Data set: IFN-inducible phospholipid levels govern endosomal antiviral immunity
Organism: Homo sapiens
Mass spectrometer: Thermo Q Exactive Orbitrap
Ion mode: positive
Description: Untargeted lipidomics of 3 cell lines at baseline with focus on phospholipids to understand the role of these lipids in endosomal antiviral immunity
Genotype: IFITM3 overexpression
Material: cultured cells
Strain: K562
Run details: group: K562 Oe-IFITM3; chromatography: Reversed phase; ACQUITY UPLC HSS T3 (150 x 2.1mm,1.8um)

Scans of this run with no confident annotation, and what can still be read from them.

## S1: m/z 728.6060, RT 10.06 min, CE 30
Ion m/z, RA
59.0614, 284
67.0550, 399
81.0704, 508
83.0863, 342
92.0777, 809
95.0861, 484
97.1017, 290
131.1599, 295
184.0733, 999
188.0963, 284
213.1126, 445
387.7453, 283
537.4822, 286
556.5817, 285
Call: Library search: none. No confident formula. By mass alone: 97.1017 C7H13+, 95.0861 C7H11+, 83.0863 C6H11+, 81.0704 C6H9+, 67.0550 C5H7+.

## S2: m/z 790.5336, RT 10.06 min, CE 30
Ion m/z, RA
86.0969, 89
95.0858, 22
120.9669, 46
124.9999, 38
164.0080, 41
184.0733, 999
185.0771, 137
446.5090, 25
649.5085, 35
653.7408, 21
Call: Best ion formula, uncertain: C43H78NNaO8P+. (p = 0.77).
Fragment ions: m/z 86.0969 C5H12N+

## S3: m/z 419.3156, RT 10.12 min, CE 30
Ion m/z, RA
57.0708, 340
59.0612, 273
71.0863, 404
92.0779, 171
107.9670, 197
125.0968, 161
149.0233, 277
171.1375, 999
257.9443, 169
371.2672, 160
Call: Ion formula C26H43O4+; adduct and structure open. This scan alone may not settle the call.

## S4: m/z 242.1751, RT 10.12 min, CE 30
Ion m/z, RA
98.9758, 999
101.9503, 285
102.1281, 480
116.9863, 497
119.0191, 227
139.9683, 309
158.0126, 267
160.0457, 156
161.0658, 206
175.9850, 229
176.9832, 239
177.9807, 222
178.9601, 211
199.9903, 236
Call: Best ion formula, uncertain: C13H24NO3+. Some main peaks are unassigned, so the spectrum may be mixed. The spectrum may be mixed.

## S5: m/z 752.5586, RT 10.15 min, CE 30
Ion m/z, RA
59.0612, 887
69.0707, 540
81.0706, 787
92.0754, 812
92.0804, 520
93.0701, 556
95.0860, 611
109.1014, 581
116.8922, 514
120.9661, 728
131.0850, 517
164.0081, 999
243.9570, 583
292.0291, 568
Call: Best ion formula, uncertain: C43H79NO7P+.

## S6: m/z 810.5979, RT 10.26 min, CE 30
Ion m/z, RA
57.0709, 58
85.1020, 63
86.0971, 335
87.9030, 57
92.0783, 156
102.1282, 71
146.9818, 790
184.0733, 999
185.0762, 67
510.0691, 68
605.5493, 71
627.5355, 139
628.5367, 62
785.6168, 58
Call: Likely formula C46H84NO8P ([M+H]+, ion C46H85NO8P+). Class: Glycerophospholipids. This scan alone may not settle the call. (p = 0.85).
Fragment ions: m/z 57.0709 C4H9+; m/z 85.1020 C6H13+; m/z 86.0971 C5H12N+; m/z 102.1282 C6H16N+; m/z 184.0733 C5H15NO4P+; m/z 627.5355 C41H71O4+

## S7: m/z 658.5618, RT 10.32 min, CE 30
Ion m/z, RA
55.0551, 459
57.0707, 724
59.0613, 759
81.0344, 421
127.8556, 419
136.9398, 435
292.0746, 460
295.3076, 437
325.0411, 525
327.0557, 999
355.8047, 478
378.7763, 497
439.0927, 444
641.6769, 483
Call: Best ion formula, uncertain: C38H76NO7+. This scan alone may not settle the call. Some main peaks are unassigned, so the spectrum may be mixed.

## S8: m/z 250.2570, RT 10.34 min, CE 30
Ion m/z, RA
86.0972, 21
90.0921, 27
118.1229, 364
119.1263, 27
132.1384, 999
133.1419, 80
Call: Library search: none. No confident formula.

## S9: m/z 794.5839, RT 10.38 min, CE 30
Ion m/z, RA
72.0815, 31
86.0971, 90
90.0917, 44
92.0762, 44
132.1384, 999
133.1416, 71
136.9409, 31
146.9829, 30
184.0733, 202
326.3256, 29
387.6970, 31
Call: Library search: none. No confident formula. By mass alone: 132.1384 C7H18NO+, 86.0971 C5H12N+.

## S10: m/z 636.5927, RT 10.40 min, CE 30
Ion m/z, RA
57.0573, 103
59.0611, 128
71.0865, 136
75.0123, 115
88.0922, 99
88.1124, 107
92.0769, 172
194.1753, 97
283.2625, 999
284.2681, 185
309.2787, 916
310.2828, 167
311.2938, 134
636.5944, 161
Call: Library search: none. No confident formula. By mass alone: 88.1124 C5H14N+, 59.0611 C2H7N2+.

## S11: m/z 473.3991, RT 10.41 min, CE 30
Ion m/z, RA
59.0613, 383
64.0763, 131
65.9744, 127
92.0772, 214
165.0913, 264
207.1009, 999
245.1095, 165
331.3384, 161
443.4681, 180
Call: Ion formula C31H53O3+; adduct and structure open.

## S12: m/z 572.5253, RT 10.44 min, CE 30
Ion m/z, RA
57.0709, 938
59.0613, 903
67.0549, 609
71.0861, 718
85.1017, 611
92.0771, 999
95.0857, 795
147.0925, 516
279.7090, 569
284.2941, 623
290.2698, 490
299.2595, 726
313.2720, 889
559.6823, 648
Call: Best ion formula, uncertain: C34H70NO5+.

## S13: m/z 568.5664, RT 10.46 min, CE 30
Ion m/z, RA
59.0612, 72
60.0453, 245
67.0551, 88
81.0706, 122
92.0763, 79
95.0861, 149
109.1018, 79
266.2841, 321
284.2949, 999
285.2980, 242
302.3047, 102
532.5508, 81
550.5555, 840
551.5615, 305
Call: Likely the lipid Cer 36:0;O2 (C36H73NO3, [M+H]+).

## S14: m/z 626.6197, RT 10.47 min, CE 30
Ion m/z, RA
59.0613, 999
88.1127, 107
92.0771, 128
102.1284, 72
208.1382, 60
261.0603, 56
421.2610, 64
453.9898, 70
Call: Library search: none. No confident formula. By mass alone: 102.1284 C6H16N+, 88.1127 C5H14N+.

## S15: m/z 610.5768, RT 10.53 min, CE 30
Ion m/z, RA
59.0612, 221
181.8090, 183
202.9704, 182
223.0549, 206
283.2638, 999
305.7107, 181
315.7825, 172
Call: Best ion formula, uncertain: C38H76NO4+. The spectrum may be mixed.
